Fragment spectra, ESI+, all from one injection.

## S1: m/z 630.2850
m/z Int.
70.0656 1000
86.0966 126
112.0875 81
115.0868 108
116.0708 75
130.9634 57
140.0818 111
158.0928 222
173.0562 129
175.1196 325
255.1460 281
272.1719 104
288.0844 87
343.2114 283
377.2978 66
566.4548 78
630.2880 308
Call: Fragments: 255.1460 C11H19N4O3+, 175.1196 C6H15N4O2+, 70.0656 C4H8N+. C24H40N9O11+; most likely C24H39N9O11 as [M+H]+. No structure assigned. (p = 0.81). RT = 1.9 min

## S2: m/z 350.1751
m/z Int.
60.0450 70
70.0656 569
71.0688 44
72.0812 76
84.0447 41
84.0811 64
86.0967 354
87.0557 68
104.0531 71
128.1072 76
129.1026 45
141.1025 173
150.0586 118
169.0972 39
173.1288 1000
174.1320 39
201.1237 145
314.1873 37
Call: Main product ions: 173.1288 C8H17N2O2+, 86.0967 C5H12N+, 70.0656 C4H8N+. C14H28N3O5S+; most likely C14H27N3O5S as [M+H]+. No structure assigned. Likely class: Carboxylic acids and derivatives. (p = 0.98). RT = 1.9 min.
Candidates for C14H27N3O5S [M+H]+, with the chance of each: Ser-Ile-Met, CCC(C)C(NC(=O)C(N)CO)C(=O)NC(CCSC)C(=O)O, p=30%; Ser-Leu-Met, CSCCC(NC(=O)C(CC(C)C)NC(=O)C(N)CO)C(=O)O, p=16%; none of these, p=54%

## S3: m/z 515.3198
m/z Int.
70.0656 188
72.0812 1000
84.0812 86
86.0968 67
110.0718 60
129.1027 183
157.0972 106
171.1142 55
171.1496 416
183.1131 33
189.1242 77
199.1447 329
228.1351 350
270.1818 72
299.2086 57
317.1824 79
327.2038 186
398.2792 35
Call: Main product ions: 171.1496 C9H19N2O+, 72.0812 C4H10N+. C23H43N6O7+; most likely C23H42N6O7 as [M+H]+. No structure assigned. Likely class: Carboxylic acids and derivatives. (p = 0.82). RT = 1.9 min.
Candidates for C23H42N6O7 [M+H]+, with the chance of each: CC(NC(=O)C(NC(=O)C(C)NC(=O)CNC(=O)C(NC(=O)C(N)C(C)C)C(C)C)C(C)C)C(=O)O (in silico), p=13%; none of these, p=87%

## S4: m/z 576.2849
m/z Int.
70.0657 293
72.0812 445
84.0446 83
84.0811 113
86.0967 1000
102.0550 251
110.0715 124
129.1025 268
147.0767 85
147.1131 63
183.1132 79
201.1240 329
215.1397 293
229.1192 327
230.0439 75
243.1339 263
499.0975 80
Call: Fragments with one fitting formula: 147.0767 C5H11N2O3+, 110.0715 C5H8N3+, 102.0550 C4H8NO2+, 86.0967 C5H12N+, 84.0811 C5H10N+, 84.0446 C4H6NO+, 72.0812 C4H10N+, 70.0657 C4H8N+. Often a marker: 86.0967 (leucine or isoleucine immonium), 70.0657 (proline immonium); isomers are possible. Formula: undetermined. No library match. RT = 2.0 min

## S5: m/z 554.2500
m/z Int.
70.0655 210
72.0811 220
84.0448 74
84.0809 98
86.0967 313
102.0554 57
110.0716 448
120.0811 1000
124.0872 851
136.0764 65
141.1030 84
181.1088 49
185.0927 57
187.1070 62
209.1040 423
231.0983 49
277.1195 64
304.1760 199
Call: Fragments with one fitting formula: 141.1030 C7H13N2O+, 124.0872 C6H10N3+, 120.0811 C8H10N+, 110.0716 C5H8N3+, 86.0967 C5H12N+, 84.0809 C5H10N+, 72.0811 C4H10N+, 70.0655 C4H8N+. Often a marker: 120.0811 (phenylalanine immonium), 110.0716 (histidine immonium), 86.0967 (leucine or isoleucine immonium); isomers are possible. Formula: undetermined. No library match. RT = 1.9 min

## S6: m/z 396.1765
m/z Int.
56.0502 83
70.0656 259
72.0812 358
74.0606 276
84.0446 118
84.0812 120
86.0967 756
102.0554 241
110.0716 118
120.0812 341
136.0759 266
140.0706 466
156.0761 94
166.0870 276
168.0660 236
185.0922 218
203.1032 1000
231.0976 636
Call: Peaks explained: 203.1032 C8H15N2O4+, 86.0967 C5H12N+. [M+H]+ of C18H25N3O7; a weak lead is Thr-Glu-Phe, CC(O)C(N)C(=O)NC(CCC(=O)O)C(=O)NC(Cc1ccccc1)C(=O)O or something close to it. Likely class: Carboxylic acids and derivatives. (p = 0.67). RT = 1.7 min.
Candidates for C18H25N3O7 [M+H]+, with the chance of each: Thr-Glu-Phe, CC(O)C(N)C(=O)NC(CCC(=O)O)C(=O)NC(Cc1ccccc1)C(=O)O, p=67%; Glu-Thr-Phe, CC(O)C(NC(=O)C(N)CCC(=O)O)C(=O)NC(Cc1ccccc1)C(=O)O, p=7%; none of these, p=26%

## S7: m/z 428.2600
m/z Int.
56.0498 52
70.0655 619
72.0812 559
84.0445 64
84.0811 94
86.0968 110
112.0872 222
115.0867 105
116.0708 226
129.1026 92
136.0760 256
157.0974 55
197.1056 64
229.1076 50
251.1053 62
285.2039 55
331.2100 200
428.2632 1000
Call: C18H34N7O5+; most likely C18H33N7O5 as [M+H]+. No structure assigned. (p = 0.80). RT = 1.7 min.
Candidates for C18H33N7O5 [M+H]+, with the chance of each: CC(C)C(N)C(=O)NCC(=O)NC(CCCNC(=N)N)C(=O)N1CCCC1C(=O)O (in silico), p=10%; none of these, p=90%

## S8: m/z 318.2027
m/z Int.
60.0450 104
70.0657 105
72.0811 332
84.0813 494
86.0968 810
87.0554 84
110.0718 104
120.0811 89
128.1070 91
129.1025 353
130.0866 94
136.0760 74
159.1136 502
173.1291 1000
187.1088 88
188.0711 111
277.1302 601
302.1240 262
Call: Peaks explained: 173.1291 C8H17N2O2+, 159.1136 C7H15N2O2+, 86.0968 C5H12N+, 84.0813 C5H10N+, 72.0811 C4H10N+, 70.0657 C4H8N+. [M+H]+ of C14H27N3O5; a weak lead is Ser-Val-Leu, CC(C)CC(NC(=O)C(NC(=O)C(N)CO)C(C)C)C(=O)O or something close to it. Likely class: Carboxylic acids and derivatives. (p = 0.51). RT = 1.8 min.
Candidates for C14H27N3O5 [M+H]+, with the chance of each: Ser-Val-Ile, CCC(C)C(NC(=O)C(NC(=O)C(N)CO)C(C)C)C(=O)O, p=20%; Ser-Val-Leu, CC(C)CC(NC(=O)C(NC(=O)C(N)CO)C(C)C)C(=O)O, p=15%; Ser-Leu-Val, CC(C)CC(NC(=O)C(N)CO)C(=O)NC(C(=O)O)C(C)C, p=7%; none of these, p=58%

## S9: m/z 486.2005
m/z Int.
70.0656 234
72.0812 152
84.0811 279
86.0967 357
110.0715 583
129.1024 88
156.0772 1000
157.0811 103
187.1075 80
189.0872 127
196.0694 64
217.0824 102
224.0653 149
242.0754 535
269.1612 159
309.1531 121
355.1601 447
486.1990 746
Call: C18H33N5NaO7S+; most likely C18H33N5O7S as [M+Na]+. No structure assigned. This ion alone may not settle the call. (p = 0.79). RT = 2.0 min

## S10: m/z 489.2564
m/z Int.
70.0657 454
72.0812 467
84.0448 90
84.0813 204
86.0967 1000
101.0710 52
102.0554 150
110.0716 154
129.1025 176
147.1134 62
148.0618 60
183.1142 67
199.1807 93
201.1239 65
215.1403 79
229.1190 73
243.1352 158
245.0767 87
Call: Peaks explained: 86.0967 C5H12N+, 84.0813 C5H10N+, 72.0812 C4H10N+, 70.0657 C4H8N+. C21H37N4O9+; most likely C21H36N4O9 as [M+H]+. No structure assigned. Likely class: Polypeptides. (p = 0.89). RT = 1.9 min

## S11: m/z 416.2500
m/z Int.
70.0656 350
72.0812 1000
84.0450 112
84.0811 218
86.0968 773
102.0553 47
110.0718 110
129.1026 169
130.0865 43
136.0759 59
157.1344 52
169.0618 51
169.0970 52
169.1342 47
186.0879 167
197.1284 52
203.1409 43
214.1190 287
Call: Assigned ions: 214.1190 C9H16N3O3+, 86.0968 C5H12N+, 72.0812 C4H10N+, 70.0656 C4H8N+. Ion formula probably C18H34N5O6+. (p = 0.74). RT = 1.9 min

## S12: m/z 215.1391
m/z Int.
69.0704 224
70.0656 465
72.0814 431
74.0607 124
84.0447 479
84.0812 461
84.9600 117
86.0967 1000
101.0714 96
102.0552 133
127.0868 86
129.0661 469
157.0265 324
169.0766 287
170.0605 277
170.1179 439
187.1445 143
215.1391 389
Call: Mass differences fit CO to 187.1445, CH3NO to 170.1179, C5H7NO3 to 86.0967. Fragments: 86.0967 C5H12N+, 84.0447 C4H6NO+. C10H19N2O3+; most likely C10H18N2O3 as [M+H]+. No structure assigned. (p = 0.83). RT = 1.7 min.
Candidates for C10H18N2O3 [M+H]+, with the chance of each: CC(C)CC1NC(=O)C(C(C)O)NC1=O, p=12%; 3-butan-2-yl-6-(1-hydroxyethyl)piperazine-2,5-dione, CCC(C)C1NC(=O)C(C(C)O)NC1=O (in silico), p=5%; none of these, p=83%

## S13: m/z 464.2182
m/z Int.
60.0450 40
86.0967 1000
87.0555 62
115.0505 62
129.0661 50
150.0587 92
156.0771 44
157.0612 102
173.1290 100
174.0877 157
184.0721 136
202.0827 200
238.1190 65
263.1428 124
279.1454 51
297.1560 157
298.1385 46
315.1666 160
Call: Main product ions: 315.1666 C13H23N4O5+, 297.1560 C13H21N4O4+, 202.0827 C7H12N3O4+, 86.0967 C5H12N+. C18H34N5O7S+; most likely C18H33N5O7S as [M+H]+. No structure assigned. Likely class: Polypeptides. (p = 0.84). RT = 2.0 min.
Candidates for C18H33N5O7S [M+H]+, with the chance of each: CCC(C)C(NC(=O)C(CO)NC(=O)C(N)CC(N)=O)C(=O)NC(CCSC)C(=O)O (in silico), p=10%; CSCCC(NC(=O)C(CC(C)C)NC(=O)C(CO)NC(=O)C(N)CC(N)=O)C(=O)O (in silico), p=6%; none of these, p=84%

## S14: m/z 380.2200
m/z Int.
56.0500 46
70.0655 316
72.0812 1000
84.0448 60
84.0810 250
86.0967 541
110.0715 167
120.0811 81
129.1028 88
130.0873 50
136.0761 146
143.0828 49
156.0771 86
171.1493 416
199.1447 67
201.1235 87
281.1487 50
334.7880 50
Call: Main product ions: 171.1493 C9H19N2O+, 86.0967 C5H12N+, 72.0812 C4H10N+, 70.0655 C4H8N+. [M+H]+ of C19H29N3O5; a weak lead is Val-Val-Tyr, CC(C)C(N)C(=O)NC(C(=O)NC(Cc1ccc(O)cc1)C(=O)O)C(C)C or something close to it. Likely class: Polypeptides. (p = 0.55). RT = 1.8 min.
Candidates for C19H29N3O5 [M+H]+, with the chance of each: Val-Val-Tyr, CC(C)C(N)C(=O)NC(C(=O)NC(Cc1ccc(O)cc1)C(=O)O)C(C)C, p=55%; none of these, p=45%

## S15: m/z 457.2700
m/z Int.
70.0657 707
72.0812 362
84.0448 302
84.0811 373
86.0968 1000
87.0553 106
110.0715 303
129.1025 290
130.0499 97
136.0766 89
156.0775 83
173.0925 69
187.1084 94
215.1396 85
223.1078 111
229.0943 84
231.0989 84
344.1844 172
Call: Fragments with one fitting formula: 130.0499 C5H8NO3+, 110.0715 C5H8N3+, 87.0553 C3H7N2O+, 86.0968 C5H12N+, 84.0811 C5H10N+, 84.0448 C4H6NO+, 72.0812 C4H10N+, 70.0657 C4H8N+. Often a marker: 110.0715 (histidine immonium), 86.0968 (leucine or isoleucine immonium), 84.0811 (lysine or pipecolate immonium); isomers are possible. Formula: undetermined. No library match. RT = 1.9 min

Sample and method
Organism: Mus musculus
Mass spectrometer: Q Exactive
Method: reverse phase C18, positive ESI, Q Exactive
Extract: methanol-water (1:1)
Material: colon
Study: ABX 3D Mouse Plates 1-16
